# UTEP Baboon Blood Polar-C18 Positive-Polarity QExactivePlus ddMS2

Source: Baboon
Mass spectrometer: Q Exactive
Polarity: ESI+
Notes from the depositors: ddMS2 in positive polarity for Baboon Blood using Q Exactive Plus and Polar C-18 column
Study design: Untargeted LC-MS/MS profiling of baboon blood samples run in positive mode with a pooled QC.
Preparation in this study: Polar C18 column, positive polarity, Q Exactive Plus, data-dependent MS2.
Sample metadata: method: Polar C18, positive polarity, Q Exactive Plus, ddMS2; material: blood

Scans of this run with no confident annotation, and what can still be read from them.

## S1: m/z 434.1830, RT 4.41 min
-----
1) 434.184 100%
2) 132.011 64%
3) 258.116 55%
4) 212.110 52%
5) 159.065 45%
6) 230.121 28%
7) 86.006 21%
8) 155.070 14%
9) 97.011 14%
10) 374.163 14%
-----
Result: Formula candidates: C19H32NO8S+ (94% of fragment height). Precursor loses C2H4O2 to 374.163. Small ions: 159.065 C7H11O4+, 155.070 C8H11O3+.

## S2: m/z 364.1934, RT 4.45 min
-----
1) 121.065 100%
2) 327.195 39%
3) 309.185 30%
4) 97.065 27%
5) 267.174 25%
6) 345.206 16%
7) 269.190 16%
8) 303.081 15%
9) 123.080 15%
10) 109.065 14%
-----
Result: Small ions: 123.080 C8H11O+, 121.065 C8H9O+, 109.065 C7H9O+, 97.065 C6H9O+.

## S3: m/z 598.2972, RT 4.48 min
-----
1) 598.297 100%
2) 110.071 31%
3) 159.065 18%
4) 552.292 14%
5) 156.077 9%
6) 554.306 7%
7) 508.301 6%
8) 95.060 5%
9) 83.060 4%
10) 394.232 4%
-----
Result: Formula candidates: C28H44N3O11+ (96% of fragment height). Precursor loses CO2 to 554.306, CH2O2 to 552.292. Small ions: 159.065 C7H11O4+, 156.077 C6H10N3O2+, 110.071 C5H8N3+, 95.060 C5H7N2+, 83.060 C4H7N2+.

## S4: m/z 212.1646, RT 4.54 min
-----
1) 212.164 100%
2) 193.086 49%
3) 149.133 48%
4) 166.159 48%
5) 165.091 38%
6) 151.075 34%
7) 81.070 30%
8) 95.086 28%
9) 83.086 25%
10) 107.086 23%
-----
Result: Ion formula C12H22NO2+; adduct and structure open.
Peak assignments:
81.070 C6H9+
83.086 C6H11+
95.086 C7H11+
107.086 C8H11+
149.133 C11H17+ loss of CH5NO2
166.159 C11H20N+ loss of CH2O2
212.164 precursor

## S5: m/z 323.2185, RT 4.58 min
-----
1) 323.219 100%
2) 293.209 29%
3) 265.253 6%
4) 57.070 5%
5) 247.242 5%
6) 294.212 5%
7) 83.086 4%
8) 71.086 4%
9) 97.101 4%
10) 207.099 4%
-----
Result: Best ion formula, uncertain: C17H32NaO4+. The call may need more than this one scan.
Peak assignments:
57.070 C4H9+
71.086 C5H11+
83.086 C6H11+
97.101 C7H13+
207.099 C10H16NaO3+
293.209 C16H30NaO3+ loss of CH2O
323.219 precursor

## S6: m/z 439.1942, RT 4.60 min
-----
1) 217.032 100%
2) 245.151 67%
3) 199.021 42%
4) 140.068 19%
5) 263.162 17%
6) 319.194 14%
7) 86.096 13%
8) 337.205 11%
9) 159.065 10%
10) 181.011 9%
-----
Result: Precursor loses C6H8O6 to 263.162. Small ions: 86.096 C5H12N+.

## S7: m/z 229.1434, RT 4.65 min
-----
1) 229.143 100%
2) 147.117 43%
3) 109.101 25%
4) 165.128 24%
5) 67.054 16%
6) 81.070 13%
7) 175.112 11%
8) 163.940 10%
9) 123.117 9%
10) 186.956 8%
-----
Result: Tentatively the lipid FA 12:2;O2 (C12H20O4, [M+H]+).
Peak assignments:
67.054 C5H7+
81.070 C6H9+
109.101 C8H13+
123.117 C9H15+
147.117 C11H15+ loss of CH6O4
165.128 C11H17O+ loss of CH2O2 + H2O
175.112 C12H15O+ loss of 3 H2O
229.143 precursor

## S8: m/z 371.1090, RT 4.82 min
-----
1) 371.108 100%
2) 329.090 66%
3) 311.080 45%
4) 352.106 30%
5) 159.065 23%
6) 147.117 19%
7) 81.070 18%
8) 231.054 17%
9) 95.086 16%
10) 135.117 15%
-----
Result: Small ions: 159.065 C7H11O4+, 147.117 C11H15+, 135.117 C10H15+, 95.086 C7H11+, 81.070 C6H9+.

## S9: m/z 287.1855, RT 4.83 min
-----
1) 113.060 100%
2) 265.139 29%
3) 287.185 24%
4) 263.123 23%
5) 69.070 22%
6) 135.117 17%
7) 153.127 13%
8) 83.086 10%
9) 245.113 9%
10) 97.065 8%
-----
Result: Best ion formula, uncertain: C15H27O5+. Another ion of the same compound would help confirm this.
Peak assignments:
69.070 C5H9+
83.086 C6H11+
97.065 C6H9O+
113.060 C6H9O2+
135.117 C10H15+
153.127 C10H17O+
287.185 precursor

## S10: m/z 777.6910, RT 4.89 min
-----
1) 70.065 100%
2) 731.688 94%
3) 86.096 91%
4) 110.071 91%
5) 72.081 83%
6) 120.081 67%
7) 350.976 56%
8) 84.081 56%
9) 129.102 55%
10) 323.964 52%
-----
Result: Precursor loses CH2O2 to 731.688. Small ions: 129.102 C6H13N2O+, 120.081 C8H10N+, 110.071 C5H8N3+, 86.096 C5H12N+, 84.081 C5H10N+, 72.081 C4H10N+, 70.065 C4H8N+.

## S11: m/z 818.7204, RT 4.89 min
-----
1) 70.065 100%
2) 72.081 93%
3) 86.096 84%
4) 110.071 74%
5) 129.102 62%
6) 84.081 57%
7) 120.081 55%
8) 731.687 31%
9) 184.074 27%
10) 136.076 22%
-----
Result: Small ions: 136.076 C8H10NO+, 129.102 C6H13N2O+, 120.081 C8H10N+, 110.071 C5H8N3+, 86.096 C5H12N+, 84.081 C5H10N+, 72.081 C4H10N+, 70.065 C4H8N+.

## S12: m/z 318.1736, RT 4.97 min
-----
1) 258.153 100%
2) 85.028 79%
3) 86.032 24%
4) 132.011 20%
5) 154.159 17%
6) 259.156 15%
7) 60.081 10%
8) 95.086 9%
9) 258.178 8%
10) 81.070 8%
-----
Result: Formula candidates: C15H28NO4S+ (81% of fragment height). Precursor loses C2H4O2 to 258.153. Small ions: 154.159 C10H20N+, 95.086 C7H11+, 85.028 C4H5O2+, 81.070 C6H9+, 60.081 C3H10N+.

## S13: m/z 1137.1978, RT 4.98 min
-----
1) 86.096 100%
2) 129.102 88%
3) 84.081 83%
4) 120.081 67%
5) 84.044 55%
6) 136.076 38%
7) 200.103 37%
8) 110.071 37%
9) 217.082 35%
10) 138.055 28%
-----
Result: Small ions: 138.055 C7H8NO2+, 136.076 C8H10NO+, 129.102 C6H13N2O+, 120.081 C8H10N+, 110.071 C5H8N3+, 86.096 C5H12N+, 84.081 C5H10N+, 84.044 C4H6NO+.

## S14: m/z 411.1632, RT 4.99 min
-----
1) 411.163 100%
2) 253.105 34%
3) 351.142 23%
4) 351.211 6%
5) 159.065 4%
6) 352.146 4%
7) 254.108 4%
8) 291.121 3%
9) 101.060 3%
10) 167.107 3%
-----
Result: Precursor loses C2H4O2 to 351.142. Small ions: 159.065 C7H11O4+, 101.060 C5H9O2+.

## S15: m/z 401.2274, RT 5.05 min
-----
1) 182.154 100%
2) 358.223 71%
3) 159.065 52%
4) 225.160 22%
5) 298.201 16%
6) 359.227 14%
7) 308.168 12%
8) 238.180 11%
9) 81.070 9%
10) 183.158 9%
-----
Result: Formula candidates: C19H33N2O7+ (83% of fragment height). Precursor loses HNCO to 358.223. Small ions: 159.065 C7H11O4+, 81.070 C6H9+.

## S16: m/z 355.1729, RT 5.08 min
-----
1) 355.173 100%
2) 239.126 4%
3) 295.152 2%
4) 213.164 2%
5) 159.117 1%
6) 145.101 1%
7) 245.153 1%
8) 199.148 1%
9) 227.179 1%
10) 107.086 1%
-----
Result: Best ion formula, uncertain: C16H28NaO7+. Another ion of the same compound would help confirm this.
Peak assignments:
107.086 C8H11+
145.101 C11H13+
159.117 C12H15+
199.148 C15H19+
239.126 C11H20NaO4+
295.152 C14H24NaO5+ loss of C2H4O2
355.173 precursor

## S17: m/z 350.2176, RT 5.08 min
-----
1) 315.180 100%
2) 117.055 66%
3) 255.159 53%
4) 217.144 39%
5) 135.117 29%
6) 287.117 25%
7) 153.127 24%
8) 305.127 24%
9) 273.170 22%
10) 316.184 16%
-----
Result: Best ion formula, uncertain: C16H32NO7+.
Peak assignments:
117.055 C5H9O3+
135.117 C10H15+
153.127 C10H17O+
217.144 C11H21O4+
255.159 C14H23O4+ loss of C2H9NO3
273.170 C14H25O5+ loss of C2H7NO2
315.180 C16H27O6+ loss of H2O + NH3

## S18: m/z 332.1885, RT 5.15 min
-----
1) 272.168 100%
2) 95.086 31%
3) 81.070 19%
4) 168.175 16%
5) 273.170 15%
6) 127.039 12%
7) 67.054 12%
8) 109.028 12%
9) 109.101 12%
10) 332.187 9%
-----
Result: Formula candidates: C16H30NO4S+ (90% of fragment height). If right, neutral C16H29NO4S, [M+H]+. Under C16H30NO4S+: main product ions: 272.168 C14H26NO2S+, 168.175 C11H22N+, 127.039 C6H7O3+, 109.101 C8H13+, 109.028 C6H5O2+, 95.086 C7H11+, 81.070 C6H9+, 67.054 C5H7+. Precursor loses C2H4O2 to 272.168.

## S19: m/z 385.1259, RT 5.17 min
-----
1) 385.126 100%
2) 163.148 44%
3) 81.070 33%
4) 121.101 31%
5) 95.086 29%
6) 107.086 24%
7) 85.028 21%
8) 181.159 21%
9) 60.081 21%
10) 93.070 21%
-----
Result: Best ion formula, uncertain: C16H26KO8+.
Peak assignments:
81.070 C6H9+
85.028 C4H5O2+
93.070 C7H9+
95.086 C7H11+
107.086 C8H11+
121.101 C9H13+
163.148 C12H19+
181.159 C12H21O+
385.126 precursor

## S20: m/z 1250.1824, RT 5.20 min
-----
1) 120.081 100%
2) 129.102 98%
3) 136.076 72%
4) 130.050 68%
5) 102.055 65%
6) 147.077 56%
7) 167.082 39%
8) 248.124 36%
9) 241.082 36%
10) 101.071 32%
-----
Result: Small ions: 167.082 C8H11N2O2+, 147.077 C5H11N2O3+, 136.076 C8H10NO+, 130.050 C5H8NO3+, 129.102 C6H13N2O+, 120.081 C8H10N+, 102.055 C4H8NO2+, 101.071 C4H9N2O+.

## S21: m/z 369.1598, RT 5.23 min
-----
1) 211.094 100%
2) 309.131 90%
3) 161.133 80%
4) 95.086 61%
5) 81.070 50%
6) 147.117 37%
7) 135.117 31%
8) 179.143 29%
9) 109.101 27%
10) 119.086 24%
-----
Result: Small ions: 161.133 C12H17+, 147.117 C11H15+, 135.117 C10H15+, 119.086 C9H11+, 109.101 C8H13+, 95.086 C7H11+, 81.070 C6H9+.

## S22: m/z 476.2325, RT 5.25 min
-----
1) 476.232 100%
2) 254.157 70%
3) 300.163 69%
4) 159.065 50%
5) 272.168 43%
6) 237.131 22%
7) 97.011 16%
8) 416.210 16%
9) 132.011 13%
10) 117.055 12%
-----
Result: Small ions: 159.065 C7H11O4+, 117.055 C5H9O3+.

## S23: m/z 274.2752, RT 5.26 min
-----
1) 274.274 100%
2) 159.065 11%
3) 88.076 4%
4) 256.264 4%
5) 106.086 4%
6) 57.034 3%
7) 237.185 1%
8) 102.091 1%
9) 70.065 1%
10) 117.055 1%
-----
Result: Best ion formula, uncertain: C16H36NO2+. This scan alone may not settle the call.
Peak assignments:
57.034 C3H5O+
256.264 C16H34NO+ loss of H2O
274.274 precursor

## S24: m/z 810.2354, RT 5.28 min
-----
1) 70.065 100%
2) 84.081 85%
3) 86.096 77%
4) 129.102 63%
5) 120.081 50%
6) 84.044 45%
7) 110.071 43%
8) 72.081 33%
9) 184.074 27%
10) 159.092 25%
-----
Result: Small ions: 159.092 C10H11N2+, 129.102 C6H13N2O+, 120.081 C8H10N+, 110.071 C5H8N3+, 86.096 C5H12N+, 84.081 C5H10N+, 84.044 C4H6NO+, 72.081 C4H10N+, 70.065 C4H8N+.

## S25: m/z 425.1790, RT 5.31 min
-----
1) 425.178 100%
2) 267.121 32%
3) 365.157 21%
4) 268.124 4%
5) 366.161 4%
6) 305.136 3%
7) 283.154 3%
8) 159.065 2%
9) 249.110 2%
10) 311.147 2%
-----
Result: Precursor loses C2H4O2 to 365.157. Small ions: 159.065 C7H11O4+.

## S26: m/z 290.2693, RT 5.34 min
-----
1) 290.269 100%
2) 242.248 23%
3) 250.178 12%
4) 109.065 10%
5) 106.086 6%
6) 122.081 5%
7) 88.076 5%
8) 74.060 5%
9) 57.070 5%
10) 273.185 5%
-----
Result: Best ion formula, uncertain: C16H36NO3+.
Peak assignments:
57.070 C4H9+
74.060 C3H8NO+
88.076 C4H10NO+
106.086 C4H12NO2+
109.065 C7H9O+
122.081 C4H12NO3+
242.248 C15H32NO+ loss of CH4O2
290.269 precursor
Structure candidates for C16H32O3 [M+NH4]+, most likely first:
hydroxyhexadecanoate, CCCCCCCCCCCCCCC(O)C(=O)O 0.07
16-hydroxypalmitic acid, O=C(O)CCCCCCCCCCCCCCCO 0.04
other 0.89

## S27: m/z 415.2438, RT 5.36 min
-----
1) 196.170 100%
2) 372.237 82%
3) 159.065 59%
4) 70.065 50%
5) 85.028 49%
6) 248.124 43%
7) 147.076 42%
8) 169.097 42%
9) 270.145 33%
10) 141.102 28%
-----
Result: Formula candidates: C20H35N2O7+ (91% of fragment height); C19H32N6NaO3+ (93% of fragment height). Precursor loses HNCO to 372.237. Small ions: 169.097 C8H13N2O2+, 159.065 C7H11O4+, 147.076 C5H11N2O3+, 141.102 C7H13N2O+, 85.028 C4H5O2+, 70.065 C4H8N+.

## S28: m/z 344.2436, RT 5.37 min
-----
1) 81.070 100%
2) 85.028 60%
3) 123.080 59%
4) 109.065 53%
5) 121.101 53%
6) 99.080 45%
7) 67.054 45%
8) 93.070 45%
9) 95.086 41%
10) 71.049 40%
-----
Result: Best ion formula, uncertain: C18H34NO5+.
Peak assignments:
67.054 C5H7+
71.049 C4H7O+
81.070 C6H9+
85.028 C4H5O2+
93.070 C7H9+
95.086 C7H11+
99.080 C6H11O+
109.065 C7H9O+
121.101 C9H13+
123.080 C8H11O+

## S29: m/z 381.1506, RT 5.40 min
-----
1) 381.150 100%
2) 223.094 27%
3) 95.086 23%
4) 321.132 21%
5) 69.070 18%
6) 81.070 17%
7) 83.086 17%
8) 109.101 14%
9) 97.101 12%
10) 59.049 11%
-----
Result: Ion C17H26NaO8+, likely [M+Na]+ of C17H26O8; structure open.
Peak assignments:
59.049 C3H7O+
69.070 C5H9+
81.070 C6H9+
83.086 C6H11+
95.086 C7H11+
97.101 C7H13+
109.101 C8H13+
223.094 C10H16NaO4+
321.132 C15H22NaO6+ loss of C2H4O2
381.150 precursor

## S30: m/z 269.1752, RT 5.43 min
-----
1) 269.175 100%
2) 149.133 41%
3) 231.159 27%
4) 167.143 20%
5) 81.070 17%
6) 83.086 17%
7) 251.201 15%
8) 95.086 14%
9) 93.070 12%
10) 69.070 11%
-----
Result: Tentatively the lipid MG 12:1;O2 (C15H28O6, [M+H-2H2O]+).
Peak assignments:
69.070 C5H9+
81.070 C6H9+
83.086 C6H11+
93.070 C7H9+
95.086 C7H11+
149.133 C11H17+
167.143 C11H19O+
231.159 C12H23O4+ loss of C3H2
269.175 precursor
